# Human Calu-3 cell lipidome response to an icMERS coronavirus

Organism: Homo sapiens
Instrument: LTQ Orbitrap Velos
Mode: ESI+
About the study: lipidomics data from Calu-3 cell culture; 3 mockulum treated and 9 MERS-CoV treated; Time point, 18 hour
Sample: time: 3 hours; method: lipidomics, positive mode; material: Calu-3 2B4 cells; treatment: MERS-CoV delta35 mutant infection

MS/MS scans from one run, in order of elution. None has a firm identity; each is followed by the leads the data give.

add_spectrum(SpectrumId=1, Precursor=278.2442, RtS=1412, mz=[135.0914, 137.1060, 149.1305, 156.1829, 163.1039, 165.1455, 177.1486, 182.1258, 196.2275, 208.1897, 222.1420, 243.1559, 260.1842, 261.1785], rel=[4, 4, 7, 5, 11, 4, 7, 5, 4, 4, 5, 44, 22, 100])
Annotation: Ion formula probably C16H33NNaO+. Another ion of the same compound would help confirm this. Much of the strong signal is not assigned to this ion.

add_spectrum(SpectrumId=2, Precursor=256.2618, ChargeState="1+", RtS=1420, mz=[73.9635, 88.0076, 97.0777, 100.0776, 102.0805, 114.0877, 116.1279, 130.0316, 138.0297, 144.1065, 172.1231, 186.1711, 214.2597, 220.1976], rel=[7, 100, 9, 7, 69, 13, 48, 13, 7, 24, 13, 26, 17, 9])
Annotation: Ion formula probably C16H34NO+. A better scan would help confirm this. Much of the strong signal is not assigned to this ion.

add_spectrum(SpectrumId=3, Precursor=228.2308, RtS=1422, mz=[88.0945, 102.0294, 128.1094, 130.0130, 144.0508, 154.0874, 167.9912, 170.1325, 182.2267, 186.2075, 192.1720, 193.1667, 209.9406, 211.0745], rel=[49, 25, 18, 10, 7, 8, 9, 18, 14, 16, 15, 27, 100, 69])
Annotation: Ion formula probably C14H30NO+. Much of the strong signal is not assigned to this ion.

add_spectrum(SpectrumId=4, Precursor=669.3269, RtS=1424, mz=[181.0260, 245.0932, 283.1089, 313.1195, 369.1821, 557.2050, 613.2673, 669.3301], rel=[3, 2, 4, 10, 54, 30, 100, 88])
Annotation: Ranked ion formulas (unconfirmed): C41H46N2NaO5+ 0.23. Precursor loses C4H8 to 613.2673.

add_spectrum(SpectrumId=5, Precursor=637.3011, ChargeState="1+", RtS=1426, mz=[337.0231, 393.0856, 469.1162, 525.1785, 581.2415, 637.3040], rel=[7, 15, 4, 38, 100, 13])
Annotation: Ranked ion formulas (unconfirmed): C27H50NaO15+ 0.62. If right, neutral C27H50O15, [M+Na]+. Under C27H50NaO15+: fragment formulas: 581.2415 C23H42NaO15+, 525.1785 C19H34NaO15+, 469.1162 C15H26NaO15+, 393.0856 C11H21O15+, 337.0231 C7H13O15+. Precursor loses C4H8 to 581.2415.

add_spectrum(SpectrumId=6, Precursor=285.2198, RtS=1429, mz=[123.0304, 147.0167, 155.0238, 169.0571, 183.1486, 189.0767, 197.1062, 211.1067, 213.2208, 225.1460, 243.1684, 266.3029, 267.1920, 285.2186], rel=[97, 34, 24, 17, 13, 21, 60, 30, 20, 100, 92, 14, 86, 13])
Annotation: The ion is C20H29O+. A better scan would help confirm this. Much of the strong signal is not assigned to this ion.

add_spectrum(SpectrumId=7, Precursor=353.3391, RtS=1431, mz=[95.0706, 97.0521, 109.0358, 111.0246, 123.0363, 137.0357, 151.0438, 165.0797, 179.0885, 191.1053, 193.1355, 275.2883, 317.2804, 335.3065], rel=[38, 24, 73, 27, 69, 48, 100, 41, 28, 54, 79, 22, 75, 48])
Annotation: The ion is C23H45O2+. A better scan would help confirm this. Much of the strong signal is not assigned to this ion.

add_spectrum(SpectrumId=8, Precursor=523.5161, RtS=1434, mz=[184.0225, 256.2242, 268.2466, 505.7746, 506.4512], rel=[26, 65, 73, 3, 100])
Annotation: The ion is C33H67N2O2+. A better scan would help confirm this. Much of the strong signal is not assigned to this ion.

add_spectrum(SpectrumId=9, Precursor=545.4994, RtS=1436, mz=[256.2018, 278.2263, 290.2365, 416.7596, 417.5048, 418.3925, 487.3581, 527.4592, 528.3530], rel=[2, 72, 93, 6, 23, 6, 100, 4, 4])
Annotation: Ion formula probably C33H66N2NaO2+. Another ion of the same compound would help confirm this.

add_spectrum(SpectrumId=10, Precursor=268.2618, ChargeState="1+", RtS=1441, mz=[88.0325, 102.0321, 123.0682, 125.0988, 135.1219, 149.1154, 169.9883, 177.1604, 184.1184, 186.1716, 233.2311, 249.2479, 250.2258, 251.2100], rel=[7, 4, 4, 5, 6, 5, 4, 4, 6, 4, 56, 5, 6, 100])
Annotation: Ion formula probably C17H34NO+. A better scan would help confirm this. Much of the strong signal is not assigned to this ion.

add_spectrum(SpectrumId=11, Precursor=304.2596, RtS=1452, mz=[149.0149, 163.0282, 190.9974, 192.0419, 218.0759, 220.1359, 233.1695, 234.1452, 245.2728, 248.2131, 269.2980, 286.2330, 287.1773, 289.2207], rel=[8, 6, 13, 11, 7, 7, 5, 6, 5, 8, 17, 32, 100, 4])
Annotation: The ion is C18H35NNaO+. Another ion of the same compound would help confirm this. Much of the strong signal is not assigned to this ion.

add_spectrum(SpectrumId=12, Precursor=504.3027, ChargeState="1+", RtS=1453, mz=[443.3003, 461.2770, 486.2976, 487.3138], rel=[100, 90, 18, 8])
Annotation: The ion is C23H48NNaO7P+. A better scan would help confirm this.

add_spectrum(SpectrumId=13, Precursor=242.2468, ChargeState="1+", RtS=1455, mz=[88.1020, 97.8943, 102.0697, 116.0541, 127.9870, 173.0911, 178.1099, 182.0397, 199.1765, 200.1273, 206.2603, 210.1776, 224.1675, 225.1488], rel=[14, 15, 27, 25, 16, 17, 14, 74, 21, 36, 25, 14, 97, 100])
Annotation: Ion formula probably C15H32NO+. A better scan would help confirm this. Much of the strong signal is not assigned to this ion.

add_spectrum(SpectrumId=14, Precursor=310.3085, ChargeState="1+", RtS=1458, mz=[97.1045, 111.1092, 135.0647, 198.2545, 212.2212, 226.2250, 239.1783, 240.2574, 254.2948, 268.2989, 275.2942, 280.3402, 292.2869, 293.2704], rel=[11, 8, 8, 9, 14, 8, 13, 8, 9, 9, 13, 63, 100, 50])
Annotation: Ion formula probably C20H40NO+. Much of the strong signal is not assigned to this ion.

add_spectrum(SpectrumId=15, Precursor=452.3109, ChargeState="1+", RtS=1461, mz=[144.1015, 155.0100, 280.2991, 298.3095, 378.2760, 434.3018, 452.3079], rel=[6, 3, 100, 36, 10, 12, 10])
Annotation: Tentatively the lipid LPE O-17:1 (C22H46NO6P, [M+H]+). Estimated probability 0.63.
Peak assignments: 452.3079: precursor; 434.3018: C22H45NO5P+; 378.2760: C19H41NO4P+; 298.3095: C19H40NO+; 280.2991: C19H38N+; 144.1015: C7H14NO2+

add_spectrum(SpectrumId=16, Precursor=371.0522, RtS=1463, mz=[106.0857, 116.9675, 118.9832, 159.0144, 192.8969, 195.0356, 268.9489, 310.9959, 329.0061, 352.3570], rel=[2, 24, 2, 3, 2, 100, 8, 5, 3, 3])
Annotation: Reads as metal adduct ion. Estimated probability 0.78.

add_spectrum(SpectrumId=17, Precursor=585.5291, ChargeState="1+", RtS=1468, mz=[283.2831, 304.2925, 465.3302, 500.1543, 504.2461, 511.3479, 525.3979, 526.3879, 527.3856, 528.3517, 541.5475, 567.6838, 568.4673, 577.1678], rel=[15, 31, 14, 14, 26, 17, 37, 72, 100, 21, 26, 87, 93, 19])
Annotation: The ion is C36H70N2NaO2+. Another ion of the same compound would help confirm this. Much of the strong signal is not assigned to this ion.

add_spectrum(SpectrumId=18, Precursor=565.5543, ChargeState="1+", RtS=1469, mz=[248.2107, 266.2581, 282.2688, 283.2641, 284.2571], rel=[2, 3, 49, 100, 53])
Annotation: Ion formula probably C36H71N2O2+. What was isolated is the M+2 isotope of that ion.

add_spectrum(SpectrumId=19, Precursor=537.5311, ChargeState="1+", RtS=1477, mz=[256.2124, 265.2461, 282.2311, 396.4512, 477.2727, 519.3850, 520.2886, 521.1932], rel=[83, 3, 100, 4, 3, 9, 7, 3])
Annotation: Ion formula probably C34H69N2O2+. A better scan would help confirm this.

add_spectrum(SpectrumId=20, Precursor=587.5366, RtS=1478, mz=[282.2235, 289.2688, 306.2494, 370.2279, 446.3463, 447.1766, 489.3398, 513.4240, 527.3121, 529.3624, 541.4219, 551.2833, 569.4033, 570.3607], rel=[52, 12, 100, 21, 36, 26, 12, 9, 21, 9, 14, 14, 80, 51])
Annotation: Ion formula probably C39H71O3+. Another ion of the same compound would help confirm this.

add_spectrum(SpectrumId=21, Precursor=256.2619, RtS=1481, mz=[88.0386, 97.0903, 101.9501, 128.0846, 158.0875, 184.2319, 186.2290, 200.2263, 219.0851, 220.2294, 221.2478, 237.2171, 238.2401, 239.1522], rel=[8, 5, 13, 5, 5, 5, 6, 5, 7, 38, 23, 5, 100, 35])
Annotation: Ion formula probably C16H34NO+. Much of the strong signal is not assigned to this ion.

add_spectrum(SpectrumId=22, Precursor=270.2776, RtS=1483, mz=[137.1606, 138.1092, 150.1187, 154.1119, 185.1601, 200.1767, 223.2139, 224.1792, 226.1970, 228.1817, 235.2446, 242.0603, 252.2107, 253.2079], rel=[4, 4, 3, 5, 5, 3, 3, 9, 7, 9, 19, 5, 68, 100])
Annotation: Ion formula probably C17H36NO+. A better scan would help confirm this. Much of the strong signal is not assigned to this ion.

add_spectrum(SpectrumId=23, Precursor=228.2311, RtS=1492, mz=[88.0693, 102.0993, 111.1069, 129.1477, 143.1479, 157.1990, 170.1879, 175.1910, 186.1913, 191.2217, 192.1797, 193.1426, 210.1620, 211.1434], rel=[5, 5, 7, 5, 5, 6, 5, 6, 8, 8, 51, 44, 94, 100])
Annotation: Ion formula probably C14H30NO+. A better scan would help confirm this. Much of the strong signal is not assigned to this ion.

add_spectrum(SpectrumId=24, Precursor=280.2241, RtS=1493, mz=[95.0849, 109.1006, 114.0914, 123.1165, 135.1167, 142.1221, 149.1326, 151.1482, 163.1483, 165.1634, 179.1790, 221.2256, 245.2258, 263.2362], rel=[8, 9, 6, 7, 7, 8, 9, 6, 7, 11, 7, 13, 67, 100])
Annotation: Fragments with one fitting formula: 142.1221 C8H16NO+, 114.0914 C6H12NO+.

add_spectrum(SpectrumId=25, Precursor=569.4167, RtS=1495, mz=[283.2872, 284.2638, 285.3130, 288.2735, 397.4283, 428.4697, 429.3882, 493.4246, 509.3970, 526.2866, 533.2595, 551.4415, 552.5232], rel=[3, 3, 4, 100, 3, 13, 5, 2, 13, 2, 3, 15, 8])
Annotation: Ion formula probably C36H57O5+. Much of the strong signal is not assigned to this ion.

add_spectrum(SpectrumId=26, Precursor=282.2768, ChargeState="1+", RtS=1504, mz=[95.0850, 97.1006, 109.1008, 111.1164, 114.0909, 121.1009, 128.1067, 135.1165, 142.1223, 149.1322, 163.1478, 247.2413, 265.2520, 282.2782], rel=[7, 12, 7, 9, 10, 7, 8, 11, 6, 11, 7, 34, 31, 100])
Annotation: Tentatively the lipid FA 18:1 amide (C18H35NO, [M+H]+). Estimated probability 0.61.
Peak assignments: 282.2782: precursor; 265.2520: C18H33O+; 247.2413: C18H31+; 149.1322: C11H17+; 142.1223: C8H16NO+; 135.1165: C10H15+; 128.1067: C7H14NO+; 121.1009: C9H13+; 114.0909: C6H12NO+; 111.1164: C8H15+; 109.1008: C8H13+; 97.1006: C7H13+; 95.0850: C7H11+

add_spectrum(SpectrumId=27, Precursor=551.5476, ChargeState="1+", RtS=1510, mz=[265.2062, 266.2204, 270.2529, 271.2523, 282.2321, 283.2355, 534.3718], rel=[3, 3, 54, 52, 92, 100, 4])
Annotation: The ion is C35H71N2O2+. A better scan would help confirm this.

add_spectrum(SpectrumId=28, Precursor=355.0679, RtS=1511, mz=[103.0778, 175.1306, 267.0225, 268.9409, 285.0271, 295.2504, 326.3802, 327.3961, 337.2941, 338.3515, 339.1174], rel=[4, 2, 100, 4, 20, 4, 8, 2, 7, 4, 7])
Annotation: Reads as siloxane background ion. A better scan would help confirm this. Estimated probability 0.93.

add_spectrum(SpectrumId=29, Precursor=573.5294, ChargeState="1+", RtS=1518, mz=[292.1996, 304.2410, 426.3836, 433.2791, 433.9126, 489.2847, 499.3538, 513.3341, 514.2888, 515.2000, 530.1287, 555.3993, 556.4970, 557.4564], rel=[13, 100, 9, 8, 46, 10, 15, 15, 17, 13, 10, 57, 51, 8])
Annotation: Ion formula probably C35H70N2NaO2+. Another ion of the same compound would help confirm this.
